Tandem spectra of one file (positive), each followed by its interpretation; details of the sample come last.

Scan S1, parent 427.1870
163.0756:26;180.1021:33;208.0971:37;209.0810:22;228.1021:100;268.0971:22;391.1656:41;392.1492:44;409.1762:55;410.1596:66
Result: Likely formula C23H26N2O6 ([M+H]+, ion C23H27N2O6+). Confidence 0.86. Retention time: 277 s.
Fragment ions: 410.1596: C23H24NO6+ (loss of NH3) | 409.1762: C23H25N2O5+ (loss of H2O) | 392.1492: C23H22NO5+ (loss of H2O + NH3) | 391.1656: C23H23N2O4+ (loss of 2 H2O) | 268.0971: C16H14NO3+ | 228.1021: C14H14NO2+ | 209.0810: C11H13O4+ | 208.0971: C11H14NO3+ | 180.1021: C10H14NO2+ | 163.0756: C10H11O2+

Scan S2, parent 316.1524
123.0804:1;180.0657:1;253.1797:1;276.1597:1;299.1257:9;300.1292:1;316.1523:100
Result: Tentative composition C16H23NNaO4+. Confidence 0.66. Retention time: 279 s.
Fragment ions: 316.1523: precursor | 299.1257: C16H20NaO4+ (loss of NH3) | 276.1597: C16H22NO3+ (loss of HNaO) | 180.0657: C9H10NO3+ | 123.0804: C8H11O+

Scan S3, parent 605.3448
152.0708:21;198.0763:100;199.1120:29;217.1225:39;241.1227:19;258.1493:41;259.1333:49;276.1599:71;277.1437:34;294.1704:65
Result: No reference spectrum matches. Formula candidates: C32H49N2O9+ 0.10. Fragments with one fitting formula: 152.0708 C8H10NO2+. Retention time: 310 s.

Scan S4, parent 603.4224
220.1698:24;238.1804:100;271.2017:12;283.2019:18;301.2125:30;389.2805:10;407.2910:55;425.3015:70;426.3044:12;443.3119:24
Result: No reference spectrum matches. No confident formula. Retention time: 358 s.

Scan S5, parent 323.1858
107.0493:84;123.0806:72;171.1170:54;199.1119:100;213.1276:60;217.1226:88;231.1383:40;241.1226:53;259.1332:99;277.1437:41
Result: Likely formula C18H26O5 ([M+H]+, ion C18H27O5+). Confidence 0.90. Retention time: 322 s.
Fragment ions: 277.1437: C16H21O4+ (loss of C2H6O) | 259.1332: C16H19O3+ (loss of C2H8O2) | 241.1226: C16H17O2+ (loss of C2H10O3) | 231.1383: C15H19O2+ (loss of C3H8O3) | 217.1226: C14H17O2+ | 213.1276: C15H17O+ | 171.1170: C13H15+ | 123.0806: C8H11O+ | 107.0493: C7H7O+

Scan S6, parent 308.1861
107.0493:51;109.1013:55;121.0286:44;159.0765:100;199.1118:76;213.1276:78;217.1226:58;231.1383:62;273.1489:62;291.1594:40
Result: Likely formula C17H25NO4 ([M+H]+, ion C17H26NO4+). Confidence 0.73. Retention time: 276 s.
Fragment ions: 291.1594: C17H23O4+ (loss of NH3) | 273.1489: C17H21O3+ (loss of H2O + NH3) | 231.1383: C15H19O2+ (loss of C2H7NO2) | 217.1226: C14H17O2+ (loss of C3H9NO2) | 213.1276: C15H17O+ (loss of C2H9NO3) | 199.1118: C14H15O+ | 121.0286: C7H5O2+ | 109.1013: C8H13+ | 107.0493: C7H7O+

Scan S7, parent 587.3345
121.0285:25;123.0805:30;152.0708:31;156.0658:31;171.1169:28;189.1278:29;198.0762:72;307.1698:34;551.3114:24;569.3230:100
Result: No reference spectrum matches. Formula candidates: C32H47N2O8+ 0.57. Top candidate: [M+H]+ of C32H46N2O8. If C32H47N2O8+: main product ions: 569.3230 C32H45N2O7+, 551.3114 C32H43N2O6+, 307.1698 C21H23O2+, 198.0762 C9H12NO4+, 189.1278 C13H17O+, 171.1169 C13H15+, 156.0658 C7H10NO3+, 152.0708 C8H10NO2+, 123.0805 C8H11O+, 121.0285 C7H5O2+. Losses from the precursor: H2O to 569.3230. Retention time: 308 s.

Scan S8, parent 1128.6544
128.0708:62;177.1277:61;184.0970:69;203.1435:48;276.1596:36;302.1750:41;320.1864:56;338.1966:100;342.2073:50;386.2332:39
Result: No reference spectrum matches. No confident formula. Fragments with one fitting formula: 128.0708 C6H10NO2+. Retention time: 292 s.

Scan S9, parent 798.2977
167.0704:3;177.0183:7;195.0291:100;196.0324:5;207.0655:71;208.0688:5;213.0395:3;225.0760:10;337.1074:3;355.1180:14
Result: Tentative composition C40H48NO16+. Another ion of the same compound would help confirm this. Confidence 0.74. Retention time: 302 s.
Fragment ions: 355.1180: C20H19O6+ | 225.0760: C11H13O5+ | 207.0655: C11H11O4+ | 195.0291: C9H7O5+ | 177.0183: C9H5O4+

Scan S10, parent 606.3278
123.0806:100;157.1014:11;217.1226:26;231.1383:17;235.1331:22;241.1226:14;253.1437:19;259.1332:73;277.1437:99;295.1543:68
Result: Tentative composition C32H48NO10+. Another ion of the same compound would help confirm this. Confidence 0.88. Retention time: 289 s.
Fragment ions: 295.1543: C16H23O5+ | 277.1437: C16H21O4+ | 259.1332: C16H19O3+ | 253.1437: C14H21O4+ | 241.1226: C16H17O2+ | 235.1331: C14H19O3+ | 231.1383: C15H19O2+ | 217.1226: C14H17O2+ | 157.1014: C12H13+ | 123.0806: C8H11O+

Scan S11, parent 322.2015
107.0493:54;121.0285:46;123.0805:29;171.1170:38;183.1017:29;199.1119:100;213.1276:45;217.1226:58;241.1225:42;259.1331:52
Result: Likely formula C18H27NO4 ([M+H]+, ion C18H28NO4+). Confidence 0.76. Retention time: 287 s.
Structure candidates for C18H27NO4 [M+H]+, most likely first: C=CC(C)=CC(C)C(=O)C=CCC(CC(N)=O)CC(=O)OCC (in silico) (0.10) | not listed (0.90)
Fragment ions: 259.1331: C16H19O3+ (loss of C2H9NO) | 241.1225: C16H17O2+ (loss of C2H11NO2) | 217.1226: C14H17O2+ | 213.1276: C15H17O+ | 183.1017: C10H15O3+ | 171.1170: C13H15+ | 123.0805: C8H11O+ | 121.0285: C7H5O2+ | 107.0493: C7H7O+

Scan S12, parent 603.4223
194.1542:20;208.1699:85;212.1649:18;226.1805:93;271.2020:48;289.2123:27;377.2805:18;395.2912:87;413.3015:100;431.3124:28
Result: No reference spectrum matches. No confident formula. Retention time: 342 s.

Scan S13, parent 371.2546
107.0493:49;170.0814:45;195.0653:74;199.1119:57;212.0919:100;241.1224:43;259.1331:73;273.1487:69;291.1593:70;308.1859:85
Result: Likely formula C19H34N2O5 ([M+H]+, ion C19H35N2O5+). This scan alone may not settle the call. Confidence 0.77. Retention time: 268 s.
Fragment ions: 308.1859: C17H26NO4+ (loss of C2H9NO) | 212.0919: C10H14NO4+ | 199.1119: C14H15O+ | 195.0653: C10H11O4+ | 170.0814: C8H12NO3+ | 107.0493: C7H7O+

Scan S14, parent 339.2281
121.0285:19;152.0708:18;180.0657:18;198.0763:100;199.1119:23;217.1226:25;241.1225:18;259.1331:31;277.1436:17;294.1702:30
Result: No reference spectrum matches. No confident formula. Losses from the precursor: C2H7N to 294.1702. Fragments with one fitting formula: 152.0708 C8H10NO2+. Retention time: 275 s.

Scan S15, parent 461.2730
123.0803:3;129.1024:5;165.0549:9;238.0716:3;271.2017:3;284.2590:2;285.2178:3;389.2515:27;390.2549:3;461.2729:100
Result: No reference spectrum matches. No confident formula. Fragments with one fitting formula: 129.1024 C6H13N2O+. Retention time: 285 s.

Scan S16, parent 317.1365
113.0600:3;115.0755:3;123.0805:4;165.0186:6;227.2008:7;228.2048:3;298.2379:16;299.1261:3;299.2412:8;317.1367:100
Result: Composition C16H22NaO5+; not identified further. Another ion of the same compound would help confirm this. Retention time: 306 s.

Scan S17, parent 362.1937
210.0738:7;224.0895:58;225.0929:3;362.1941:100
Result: Tentative composition C18H29NNaO5+. Confidence 0.79. Retention time: 293 s.
Fragment ions: 362.1941: precursor | 224.0895: C9H15NNaO4+ | 210.0738: C8H13NNaO4+

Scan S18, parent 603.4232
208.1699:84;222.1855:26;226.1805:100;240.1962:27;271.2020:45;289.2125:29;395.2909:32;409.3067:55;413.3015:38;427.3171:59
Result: Tentative composition C32H55N6O5+. Confidence 0.52. Retention time: 347 s.
Fragment ions: 271.2020: C14H27N2O3+ | 240.1962: C14H26NO2+ | 226.1805: C13H24NO2+ | 222.1855: C14H24NO+ | 208.1699: C13H22NO+

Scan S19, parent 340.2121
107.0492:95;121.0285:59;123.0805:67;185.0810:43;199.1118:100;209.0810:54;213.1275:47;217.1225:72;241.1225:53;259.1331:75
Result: Composition C18H30NO5+; not identified further. Confidence 0.99. Retention time: 287 s.
Fragment ions: 259.1331: C16H19O3+ (loss of C2H11NO2) | 241.1225: C16H17O2+ (loss of C2H13NO3) | 213.1275: C15H17O+ | 209.0810: C11H13O4+ | 185.0810: C9H13O4+ | 123.0805: C8H11O+ | 121.0285: C7H5O2+ | 107.0492: C7H7O+

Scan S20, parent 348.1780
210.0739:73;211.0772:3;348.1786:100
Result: Tentative composition C17H27NNaO5+. Confidence 0.66. Retention time: 269 s.
Fragment ions: 348.1786: precursor | 210.0739: C8H13NNaO4+

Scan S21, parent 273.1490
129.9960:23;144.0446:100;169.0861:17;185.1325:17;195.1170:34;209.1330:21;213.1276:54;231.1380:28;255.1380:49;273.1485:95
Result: Composition C17H21O3+; not identified further. Confidence 0.96. Retention time: 288 s.
Fragment ions: 273.1485: precursor | 255.1380: C17H19O2+ (loss of H2O) | 231.1380: C15H19O2+ (loss of C2H2O) | 213.1276: C15H17O+ (loss of C2H4O2) | 209.1330: C16H17+ (loss of CH2O2 + H2O) | 195.1170: C15H15+ (loss of C2H6O3) | 185.1325: C14H17+ (loss of C3H4O3) | 169.0861: C9H13O3+

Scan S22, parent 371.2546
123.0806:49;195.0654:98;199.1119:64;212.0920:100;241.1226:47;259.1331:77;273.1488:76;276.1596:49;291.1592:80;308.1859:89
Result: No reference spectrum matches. No confident formula. Fragments with one fitting formula: 123.0806 C8H11O+. Retention time: 274 s.

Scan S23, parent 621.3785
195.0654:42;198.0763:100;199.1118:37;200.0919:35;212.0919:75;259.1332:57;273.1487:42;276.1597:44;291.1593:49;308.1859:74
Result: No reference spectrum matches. No confident formula. Retention time: 271 s.

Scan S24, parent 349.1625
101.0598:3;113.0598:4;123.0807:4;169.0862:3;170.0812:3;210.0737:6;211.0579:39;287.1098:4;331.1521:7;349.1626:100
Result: Tentative composition C17H26NaO6+. Confidence 0.54. Retention time: 305 s.
Fragment ions: 349.1626: precursor | 331.1521: C17H24NaO5+ (loss of H2O) | 211.0579: C8H12NaO5+ | 169.0862: C9H13O3+ | 123.0807: C8H11O+ | 113.0598: C6H9O2+ | 101.0598: C5H9O2+

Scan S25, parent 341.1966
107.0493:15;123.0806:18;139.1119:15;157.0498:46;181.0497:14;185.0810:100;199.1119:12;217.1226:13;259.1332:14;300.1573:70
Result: Tentative composition C18H29O6+. Confidence 0.56. Retention time: 322 s.
Fragment ions: 300.1573: C15H24O6+• | 259.1332: C16H19O3+ (loss of C2H10O3) | 185.0810: C9H13O4+ | 181.0497: C9H9O4+ | 157.0498: C7H9O4+ | 139.1119: C9H15O+ | 123.0806: C8H11O+ | 107.0493: C7H7O+

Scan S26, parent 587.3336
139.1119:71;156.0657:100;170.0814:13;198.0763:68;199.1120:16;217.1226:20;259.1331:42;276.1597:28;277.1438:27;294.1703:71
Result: Tentative composition C32H47N2O8+. Confidence 0.87. Retention time: 268 s.
Fragment ions: 294.1703: C16H24NO4+ | 277.1438: C16H21O4+ | 276.1597: C16H22NO3+ | 259.1331: C16H19O3+ | 217.1226: C14H17O2+ | 199.1120: C14H15O+ | 198.0763: C9H12NO4+ | 170.0814: C8H12NO3+ | 156.0657: C7H10NO3+ | 139.1119: C9H15O+

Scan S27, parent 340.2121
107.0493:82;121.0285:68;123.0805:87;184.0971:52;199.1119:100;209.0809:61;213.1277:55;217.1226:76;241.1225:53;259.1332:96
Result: Composition C18H30NO5+; not identified further. Confidence 0.99. Retention time: 299 s.
Fragment ions: 259.1332: C16H19O3+ (loss of C2H11NO2) | 241.1225: C16H17O2+ (loss of C2H13NO3) | 213.1277: C15H17O+ | 209.0809: C11H13O4+ | 184.0971: C9H14NO3+ | 123.0805: C8H11O+ | 121.0285: C7H5O2+ | 107.0493: C7H7O+

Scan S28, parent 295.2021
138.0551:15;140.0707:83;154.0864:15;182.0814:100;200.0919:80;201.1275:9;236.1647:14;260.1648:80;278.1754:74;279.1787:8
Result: Likely formula C16H23NO3 ([M+NH4]+, ion C16H27N2O3+). Confidence 0.86. Retention time: 322 s.
Fragment ions: 278.1754: C16H24NO3+ (loss of NH3) | 260.1648: C16H22NO2+ (loss of H2O + NH3) | 236.1647: C14H22NO2+ (loss of C2H5NO) | 201.1275: C14H17O+ (loss of C2H10N2O2) | 182.0814: C9H12NO3+ | 154.0864: C8H12NO2+ | 140.0707: C7H10NO2+ | 138.0551: C7H8NO2+

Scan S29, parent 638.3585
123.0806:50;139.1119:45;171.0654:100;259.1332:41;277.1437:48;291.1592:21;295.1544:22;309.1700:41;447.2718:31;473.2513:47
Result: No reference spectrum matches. No confident formula. Retention time: 298 s.

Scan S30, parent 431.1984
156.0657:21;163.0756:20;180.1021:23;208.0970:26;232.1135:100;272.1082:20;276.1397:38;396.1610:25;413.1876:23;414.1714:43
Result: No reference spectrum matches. Formula candidates: C26H27N2O4+ 0.34; C21H32N2NaO4S+ 0.12. Losses from the precursor: NH3 to 414.1714, H2O to 413.1876, H2O + NH3 to 396.1610. Fragments with one fitting formula: 156.0657 C7H10NO3+. Retention time: 330 s.

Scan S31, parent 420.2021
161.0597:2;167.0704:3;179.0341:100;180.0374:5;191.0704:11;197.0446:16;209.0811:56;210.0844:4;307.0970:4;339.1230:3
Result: Likely formula C22H26O7 ([M+NH4]+, ion C22H30NO7+). Confidence 0.74. Retention time: 339 s.
Fragment ions: 209.0811: C11H13O4+ | 197.0446: C9H9O5+ | 191.0704: C11H11O3+ | 179.0341: C9H7O4+

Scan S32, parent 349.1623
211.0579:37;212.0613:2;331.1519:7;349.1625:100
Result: Likely formula C17H26O6 ([M+Na]+, ion C17H26NaO6+). Confidence 0.72. Retention time: 299 s.
Fragment ions: 349.1625: precursor | 331.1519: C17H24NaO5+ (loss of H2O) | 211.0579: C8H12NaO5+

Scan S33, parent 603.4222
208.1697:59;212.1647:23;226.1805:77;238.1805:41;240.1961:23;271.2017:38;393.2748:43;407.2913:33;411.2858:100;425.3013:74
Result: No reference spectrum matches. No confident formula. Retention time: 353 s.

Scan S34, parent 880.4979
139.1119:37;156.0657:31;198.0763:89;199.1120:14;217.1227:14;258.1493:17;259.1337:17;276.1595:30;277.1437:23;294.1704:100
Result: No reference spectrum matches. No confident formula. Fragments with one fitting formula: 156.0657 C7H10NO3+, 139.1119 C9H15O+. Retention time: 266 s.

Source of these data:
Organism or sample type: Streptomyces sp.
Mass spectrometer: Q Exactive
Preparation in this study: Strains grown 14 days at 28 C on solid ISP-2 in 96-deep-well plates, extracted with methanol by sonication, dried, redissolved in 50% methanol. Kinetex C18 UHPLC, Q Exactive, positive mode DDA.
Material: culture extract
Time: 14 days
Extract: methanol
Medium: ISP-2 agar
Method: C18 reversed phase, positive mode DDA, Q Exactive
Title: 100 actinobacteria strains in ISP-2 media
